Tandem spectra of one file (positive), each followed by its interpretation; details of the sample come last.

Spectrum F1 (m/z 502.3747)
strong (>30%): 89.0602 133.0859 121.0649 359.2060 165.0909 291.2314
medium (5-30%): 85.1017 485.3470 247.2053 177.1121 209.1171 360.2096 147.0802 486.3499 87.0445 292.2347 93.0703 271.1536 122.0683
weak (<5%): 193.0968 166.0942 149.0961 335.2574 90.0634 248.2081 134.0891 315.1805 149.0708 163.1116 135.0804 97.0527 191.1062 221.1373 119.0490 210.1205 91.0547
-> Tentative composition C27H52NO7+. This ion alone may not settle the call. Confidence 0.87. RT = 406 s.
Peaks:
  85.1017: C6H13+
  87.0445: C4H7O2+
  93.0703: C7H9+
  121.0649: C8H9O+
  147.0802: C10H11O+
  149.0961: C10H13O+
  165.0909: C10H13O2+

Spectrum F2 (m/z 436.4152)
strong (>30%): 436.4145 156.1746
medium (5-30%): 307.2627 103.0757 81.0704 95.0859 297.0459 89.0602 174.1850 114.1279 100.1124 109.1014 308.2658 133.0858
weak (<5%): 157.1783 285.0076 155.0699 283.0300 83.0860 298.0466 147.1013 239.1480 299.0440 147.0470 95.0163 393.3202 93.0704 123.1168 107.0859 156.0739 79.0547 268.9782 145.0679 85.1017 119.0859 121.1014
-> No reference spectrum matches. No confident formula. Low-mass fragments fit 114.1279 C7H16N+, 109.1014 C8H13+, 100.1124 C6H14N+, 95.0859 C7H11+, 93.0704 C7H9+, 89.0602 C4H9O2+, 83.0860 C6H11+, 81.0704 C6H9+. Possible markers: 89.0602 (polyethylene glycol unit). RT = 441 s

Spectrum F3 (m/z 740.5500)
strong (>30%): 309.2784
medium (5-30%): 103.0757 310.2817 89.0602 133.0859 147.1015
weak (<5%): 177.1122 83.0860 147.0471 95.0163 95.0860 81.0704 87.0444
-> Ion C38H78NO12+, likely [M+NH4]+ of C38H74O12; structure open. RT = 489 s

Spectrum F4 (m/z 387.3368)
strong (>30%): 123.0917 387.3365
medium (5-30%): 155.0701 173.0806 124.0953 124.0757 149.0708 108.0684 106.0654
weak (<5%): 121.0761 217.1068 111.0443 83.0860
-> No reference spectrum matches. Formula candidates: C25H43N2O+ 0.45. Low-mass fragments fit 123.0917 C7H11N2+, 106.0654 C7H8N+. RT = 490 s

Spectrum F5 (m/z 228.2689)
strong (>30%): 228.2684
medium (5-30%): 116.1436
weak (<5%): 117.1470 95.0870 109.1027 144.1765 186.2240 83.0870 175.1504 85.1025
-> Composition C15H34N+; not identified further. Likely class: Organonitrogen compounds. A better scan would help confirm this. Confidence 0.98. RT = 495 s.
Peaks:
  116.1436: C7H18N+
  228.2684: C15H34N+ precursor

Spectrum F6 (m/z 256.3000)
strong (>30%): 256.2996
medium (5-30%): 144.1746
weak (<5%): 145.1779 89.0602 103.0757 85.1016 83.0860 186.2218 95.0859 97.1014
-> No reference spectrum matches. Formula candidates: C17H38N+ 0.68. Assuming C17H38N+: fragment formulas: 186.2218 C12H28N+, 144.1746 C9H22N+, 85.1016 C6H13+, 83.0860 C6H11+. RT = 497 s

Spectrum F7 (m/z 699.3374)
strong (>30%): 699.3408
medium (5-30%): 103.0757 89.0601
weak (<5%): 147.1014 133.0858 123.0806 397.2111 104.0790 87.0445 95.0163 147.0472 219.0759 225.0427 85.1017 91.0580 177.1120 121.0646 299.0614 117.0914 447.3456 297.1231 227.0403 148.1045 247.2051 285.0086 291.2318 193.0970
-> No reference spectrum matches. No confident formula. Low-mass fragments fit 89.0601 C4H9O2+, 87.0445 C4H7O2+. Possible markers: 89.0601 (polyethylene glycol unit). RT = 516 s

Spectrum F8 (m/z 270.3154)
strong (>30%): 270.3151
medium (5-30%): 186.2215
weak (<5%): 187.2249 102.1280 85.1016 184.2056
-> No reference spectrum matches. No confident formula. Low-mass fragments fit 102.1280 C6H16N+, 85.1016 C6H13+. RT = 600 s

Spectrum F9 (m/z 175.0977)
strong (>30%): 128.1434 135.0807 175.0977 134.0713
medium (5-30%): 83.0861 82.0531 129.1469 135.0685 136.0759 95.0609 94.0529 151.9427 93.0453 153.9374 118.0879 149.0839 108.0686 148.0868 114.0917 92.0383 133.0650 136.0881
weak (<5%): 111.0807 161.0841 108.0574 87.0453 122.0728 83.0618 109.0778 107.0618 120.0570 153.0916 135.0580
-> Composition C9H11N4+; not identified further. A better scan would help confirm this. RT = 652 s

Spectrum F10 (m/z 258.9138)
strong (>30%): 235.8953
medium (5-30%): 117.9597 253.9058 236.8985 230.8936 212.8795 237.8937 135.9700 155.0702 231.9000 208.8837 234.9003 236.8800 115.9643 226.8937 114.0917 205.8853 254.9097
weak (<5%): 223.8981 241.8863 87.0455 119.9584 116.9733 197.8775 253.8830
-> Reads as inorganic or metal-containing ion. Confidence 0.80. RT = 657 s

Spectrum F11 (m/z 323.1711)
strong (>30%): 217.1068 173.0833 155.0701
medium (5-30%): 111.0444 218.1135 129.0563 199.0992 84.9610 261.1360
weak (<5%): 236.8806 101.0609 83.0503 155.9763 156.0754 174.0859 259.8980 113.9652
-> Composition C14H27O8+; not identified further. A better scan would help confirm this. RT = 667 s

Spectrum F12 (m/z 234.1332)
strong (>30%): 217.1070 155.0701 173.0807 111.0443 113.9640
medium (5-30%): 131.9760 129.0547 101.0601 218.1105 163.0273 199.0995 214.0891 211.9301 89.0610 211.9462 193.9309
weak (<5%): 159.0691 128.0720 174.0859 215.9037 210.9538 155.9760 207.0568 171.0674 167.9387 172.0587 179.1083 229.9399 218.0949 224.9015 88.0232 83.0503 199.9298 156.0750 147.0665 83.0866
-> Ion C10H20NO5+, likely [M+NH4]+ of C10H16O5; structure open. A better scan would help confirm this. Confidence 0.75. RT = 689 s.
Structure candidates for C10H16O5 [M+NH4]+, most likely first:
  Lactone G (AA-DEG), O=C1CCCCC(=O)OCCOCCO1 20%
  1,2,7-trioxacyclotridecane-8,13-dione, O=C1CCCCC(=O)OOCCCCO1 3%
  something else 77%
Peaks:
  89.0610: C4H9O2+
  101.0601: C5H9O2+
  111.0443: C6H7O2+
  129.0547: C6H9O3+
  173.0807: C8H13O4+ (loss of C2H7NO)

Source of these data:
Sample origin: Homo sapiens
Mass spectrometer: Q Exactive
Preparation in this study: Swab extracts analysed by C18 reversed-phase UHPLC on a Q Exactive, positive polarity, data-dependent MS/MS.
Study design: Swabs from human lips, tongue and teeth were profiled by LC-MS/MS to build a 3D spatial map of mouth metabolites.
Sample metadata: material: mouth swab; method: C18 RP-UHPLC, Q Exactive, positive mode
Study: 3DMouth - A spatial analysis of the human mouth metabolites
